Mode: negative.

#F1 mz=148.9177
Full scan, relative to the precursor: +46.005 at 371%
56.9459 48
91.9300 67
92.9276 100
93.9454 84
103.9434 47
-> Reads as inorganic or metal-containing ion. Confidence 0.65. Observed at 9.6 min. Collision energy 21.5.

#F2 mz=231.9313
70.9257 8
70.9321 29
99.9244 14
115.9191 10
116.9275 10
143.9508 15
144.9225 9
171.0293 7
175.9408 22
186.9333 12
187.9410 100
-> Reads as inorganic or metal-containing ion. Confidence 0.80. The spectrum may be mixed. Observed at 9.6 min. Collision energy 21.5.

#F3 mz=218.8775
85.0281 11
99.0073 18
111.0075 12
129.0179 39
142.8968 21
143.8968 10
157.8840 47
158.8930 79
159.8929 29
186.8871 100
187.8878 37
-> Reads as inorganic or metal-containing ion. Confidence 0.80. The spectrum may be mixed. Observed at 9.6 min. Collision energy 21.5.

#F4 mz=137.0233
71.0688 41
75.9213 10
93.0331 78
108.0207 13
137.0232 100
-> Reads as inorganic or metal-containing ion. This scan alone may not settle the call. Confidence 0.78. The spectrum may be mixed. Observed at 9.6 min. Collision energy 21.5.

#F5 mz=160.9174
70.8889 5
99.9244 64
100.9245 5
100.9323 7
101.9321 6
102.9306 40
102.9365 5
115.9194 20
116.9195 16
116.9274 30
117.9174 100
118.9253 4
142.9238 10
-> Reads as inorganic or metal-containing ion. Confidence 0.80. The spectrum may be mixed. Observed at 9.6 min. Collision energy 21.5.

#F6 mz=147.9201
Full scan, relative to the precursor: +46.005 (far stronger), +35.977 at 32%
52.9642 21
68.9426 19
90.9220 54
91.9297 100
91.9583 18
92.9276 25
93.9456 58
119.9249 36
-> Reads as inorganic or metal-containing ion. Confidence 0.80. Observed at 9.6 min. Collision energy 21.5.

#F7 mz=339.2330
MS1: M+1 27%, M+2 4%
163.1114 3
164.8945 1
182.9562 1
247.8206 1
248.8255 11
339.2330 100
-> The ion is C23H31O2-. Observed at 9.6 min. Collision energy 21.5.

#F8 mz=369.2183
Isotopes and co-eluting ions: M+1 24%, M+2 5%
55.8939 19
115.9201 26
233.1656 100 C14H21N2O-
295.1807 98 C19H23N2O- (C3H6O2 lost)
360.8447 24
-> Best ion formula, uncertain: C22H29N2O3-. Confidence 0.52. Observed at 9.6 min. Collision energy 21.5.

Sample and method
Species: Solanum lycopersicum
Instrument: Thermo Q Exactive Plus Orbitrap
Extract: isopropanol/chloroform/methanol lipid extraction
Treatment: hypoxia (48 h waterlogging)
Method: C30 reversed phase, negative mode
Strain: Moneymaker
Material: roots
Run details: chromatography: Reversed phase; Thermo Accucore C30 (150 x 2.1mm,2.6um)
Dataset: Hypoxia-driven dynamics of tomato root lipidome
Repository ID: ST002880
